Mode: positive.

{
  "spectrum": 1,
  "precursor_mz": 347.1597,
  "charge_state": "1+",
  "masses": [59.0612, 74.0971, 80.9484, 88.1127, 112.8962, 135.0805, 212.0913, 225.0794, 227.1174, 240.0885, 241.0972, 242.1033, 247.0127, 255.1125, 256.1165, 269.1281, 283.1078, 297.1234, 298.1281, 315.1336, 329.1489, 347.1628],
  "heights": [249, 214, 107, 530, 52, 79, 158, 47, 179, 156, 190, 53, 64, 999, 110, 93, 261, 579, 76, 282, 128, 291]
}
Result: Likely formula C18H22N2O5 ([M+H]+, ion C18H23N2O5+). A better scan would help confirm this. RT 41 s.
Peaks:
59.0612 C2H7N2+
74.0971 C4H12N+
88.1127 C5H14N+
135.0805 C9H11O+
212.0913 C10H14NO4+ (C8H9NO lost)
227.1174 C14H15N2O+ (C4H8O4 lost)
240.0885 C11H14NO5+ (C7H9N lost)
241.0972 C14H13N2O2+ (C4H10O3 lost)
255.1125 C15H15N2O2+ (C3H8O3 lost)
269.1281 C16H17N2O2+ (C2H6O3 lost)
283.1078 C16H15N2O3+ (C2H8O2 lost)
297.1234 C17H17N2O3+ (CH6O2 lost)
315.1336 C17H19N2O4+ (CH4O lost)
329.1489 C18H21N2O4+ (H2O lost)
347.1628 C18H23N2O5+ (precursor)

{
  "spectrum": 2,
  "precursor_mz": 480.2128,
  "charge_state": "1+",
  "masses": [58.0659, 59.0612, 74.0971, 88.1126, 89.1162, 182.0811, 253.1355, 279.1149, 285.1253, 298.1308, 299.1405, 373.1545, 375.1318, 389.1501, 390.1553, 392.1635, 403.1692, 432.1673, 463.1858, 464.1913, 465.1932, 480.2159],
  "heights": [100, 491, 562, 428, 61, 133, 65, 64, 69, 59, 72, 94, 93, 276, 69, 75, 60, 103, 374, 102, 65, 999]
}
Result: Losses from the precursor: C3H9NO2 to 389.1501. Ranked ion formulas (unconfirmed): C26H30N3O6+, score 0.79. Assuming C26H30N3O6+: fragments: 463.1858 C26H27N2O6+, 403.1692 C24H23N2O4+, 392.1635 C22H22N3O4+, 389.1501 C23H21N2O4+, 373.1545 C23H21N2O3+, 299.1405 C17H19N2O3+, 298.1308 C14H20NO6+, 285.1253 C16H17N2O3+, 279.1149 C17H15N2O2+, 253.1355 C16H17N2O+, 182.0811 C9H12NO3+, 88.1126 C5H14N+, 74.0971 C4H12N+, 59.0612 C2H7N2+, 58.0659 C3H8N+. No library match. RT 44 s.

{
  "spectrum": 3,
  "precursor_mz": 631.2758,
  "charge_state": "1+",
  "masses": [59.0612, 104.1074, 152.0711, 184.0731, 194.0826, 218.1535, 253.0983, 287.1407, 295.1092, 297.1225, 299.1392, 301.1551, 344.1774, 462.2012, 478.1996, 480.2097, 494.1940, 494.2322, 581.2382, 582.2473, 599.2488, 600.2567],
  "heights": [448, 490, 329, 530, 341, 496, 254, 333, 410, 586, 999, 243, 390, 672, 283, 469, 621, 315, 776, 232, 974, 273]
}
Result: Fragments with one fitting formula: 104.1074 C5H14NO+, 59.0612 C2H7N2+. Often a marker: 104.1074 (choline); isomers are possible. Ranked ion formulas (unconfirmed): C34H39N4O8+, score 0.12. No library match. RT 51 s.

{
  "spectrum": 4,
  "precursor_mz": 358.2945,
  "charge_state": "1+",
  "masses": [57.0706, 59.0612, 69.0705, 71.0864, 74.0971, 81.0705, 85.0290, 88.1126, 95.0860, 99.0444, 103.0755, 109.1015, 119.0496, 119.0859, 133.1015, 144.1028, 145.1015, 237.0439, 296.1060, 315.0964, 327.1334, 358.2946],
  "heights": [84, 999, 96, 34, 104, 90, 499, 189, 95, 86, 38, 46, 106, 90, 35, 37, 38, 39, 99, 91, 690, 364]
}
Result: Composition C20H40NO4+; not identified further. Much of the strong signal is not assigned to this ion. RT 62 s.

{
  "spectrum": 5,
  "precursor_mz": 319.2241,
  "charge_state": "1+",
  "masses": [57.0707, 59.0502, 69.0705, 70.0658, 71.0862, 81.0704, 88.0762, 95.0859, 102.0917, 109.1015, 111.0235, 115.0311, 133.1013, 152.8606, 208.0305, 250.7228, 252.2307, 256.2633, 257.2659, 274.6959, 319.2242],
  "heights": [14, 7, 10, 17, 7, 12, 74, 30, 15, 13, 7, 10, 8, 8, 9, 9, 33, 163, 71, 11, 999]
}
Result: Fragments with one fitting formula: 109.1015 C8H13+, 95.0859 C7H11+, 88.0762 C4H10NO+, 81.0704 C6H9+, 70.0658 C4H8N+, 69.0705 C5H9+, 57.0707 C4H9+. No confident formula. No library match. RT 84 s.

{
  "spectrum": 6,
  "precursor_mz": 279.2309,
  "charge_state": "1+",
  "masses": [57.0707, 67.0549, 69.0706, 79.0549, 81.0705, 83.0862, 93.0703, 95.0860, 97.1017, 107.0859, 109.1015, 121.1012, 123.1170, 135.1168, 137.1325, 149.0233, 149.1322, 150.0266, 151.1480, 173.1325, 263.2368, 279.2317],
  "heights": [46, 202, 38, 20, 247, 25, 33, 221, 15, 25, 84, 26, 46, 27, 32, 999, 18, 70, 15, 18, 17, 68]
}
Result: Composition C18H31O2+; not identified further. Much of the strong signal is not assigned to this ion. RT 105 s.

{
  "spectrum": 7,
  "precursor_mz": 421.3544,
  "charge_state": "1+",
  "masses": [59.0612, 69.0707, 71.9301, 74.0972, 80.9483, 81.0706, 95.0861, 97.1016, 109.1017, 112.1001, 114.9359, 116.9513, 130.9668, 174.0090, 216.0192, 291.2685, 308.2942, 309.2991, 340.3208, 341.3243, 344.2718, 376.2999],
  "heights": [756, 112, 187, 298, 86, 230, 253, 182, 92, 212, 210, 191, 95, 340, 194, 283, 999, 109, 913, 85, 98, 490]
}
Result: Losses from the precursor: C2H7N to 376.2999. Fragments with one fitting formula: 109.1017 C8H13+, 97.1016 C7H13+, 95.0861 C7H11+, 81.0706 C6H9+, 74.0972 C4H12N+, 69.0707 C5H9+, 59.0612 C2H7N2+. No confident formula. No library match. RT 135 s.

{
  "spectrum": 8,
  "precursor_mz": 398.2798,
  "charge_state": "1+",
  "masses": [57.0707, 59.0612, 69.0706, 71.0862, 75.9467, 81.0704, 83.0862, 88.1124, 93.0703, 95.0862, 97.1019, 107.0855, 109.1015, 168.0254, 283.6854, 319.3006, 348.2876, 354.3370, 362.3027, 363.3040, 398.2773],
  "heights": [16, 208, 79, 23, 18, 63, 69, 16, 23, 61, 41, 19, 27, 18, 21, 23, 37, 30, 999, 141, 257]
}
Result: Fragments with one fitting formula: 95.0862 C7H11+, 83.0862 C6H11+, 81.0704 C6H9+, 69.0706 C5H9+, 59.0612 C2H7N2+. No confident formula. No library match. RT 140 s.

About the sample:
Organism: Homo sapiens
Extract: chloroform/methanol (2:1)
Material: plasma
Dataset: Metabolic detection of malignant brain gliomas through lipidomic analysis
